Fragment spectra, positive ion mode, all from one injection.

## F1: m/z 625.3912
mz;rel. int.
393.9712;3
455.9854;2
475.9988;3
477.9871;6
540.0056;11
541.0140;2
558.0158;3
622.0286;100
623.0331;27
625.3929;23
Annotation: The ion is C32H58NaO10+. This ion alone may not settle the call. Some main peaks are unassigned, so the spectrum may be mixed. Observed at 630 s.

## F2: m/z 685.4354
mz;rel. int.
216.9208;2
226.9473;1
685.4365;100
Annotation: The ion is C42H63NaO4P+. This ion alone may not settle the call. Observed at 650 s.

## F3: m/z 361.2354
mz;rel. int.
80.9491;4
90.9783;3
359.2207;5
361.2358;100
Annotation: Best ion formula, uncertain: C20H34NaO4+. Observed at 654 s.

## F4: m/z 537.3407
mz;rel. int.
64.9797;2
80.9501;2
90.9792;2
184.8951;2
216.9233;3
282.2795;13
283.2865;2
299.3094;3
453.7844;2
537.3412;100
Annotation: The ion is C28H50NaO8+. This ion alone may not settle the call. Observed at 659 s.

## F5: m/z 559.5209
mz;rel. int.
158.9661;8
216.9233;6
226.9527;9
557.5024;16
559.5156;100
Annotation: The ion is C34H68N2NaO2+. This ion alone may not settle the call. Observed at 660 s.

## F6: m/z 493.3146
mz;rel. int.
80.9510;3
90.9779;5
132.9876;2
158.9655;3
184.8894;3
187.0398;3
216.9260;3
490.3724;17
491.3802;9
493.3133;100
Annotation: The ion is C26H46NaO7+. This ion alone may not settle the call. Observed at 661 s.

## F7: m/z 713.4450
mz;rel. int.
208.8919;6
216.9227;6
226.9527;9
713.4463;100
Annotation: Best ion formula, uncertain: C36H66NaO12+. This ion alone may not settle the call. Observed at 664 s.

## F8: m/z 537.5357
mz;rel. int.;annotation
281.2964;16;C18H37N2+
282.2806;100;C18H36NO+
283.2845;22;
299.3074;18;C18H39N2O+
300.3085;4;
537.5398;2;precursor
Annotation: [M+H]+ of C34H68N2O2; a weak lead is N-[2-(hexadecanoylamino)ethyl]hexadecanamide, CCCCCCCCCCCCCCCC(=O)NCCNC(=O)CCCCCCCCCCCCCCC or something close to it. Likely class: Fatty Acyls. Confidence 0.68. Observed at 680 s.
Candidates for C34H68N2O2 [M+H]+, with the chance of each: 0.68 N-[2-(hexadecanoylamino)ethyl]hexadecanamide, CCCCCCCCCCCCCCCC(=O)NCCNC(=O)CCCCCCCCCCCCCCC; 0.32 something else

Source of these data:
Mass spectrometer: maXis
Preparation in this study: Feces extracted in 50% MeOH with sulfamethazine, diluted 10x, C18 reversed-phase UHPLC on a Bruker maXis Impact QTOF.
Method: C18 RP-UHPLC, Bruker maXis Impact
Material: standard mix
Run type: standard
Title: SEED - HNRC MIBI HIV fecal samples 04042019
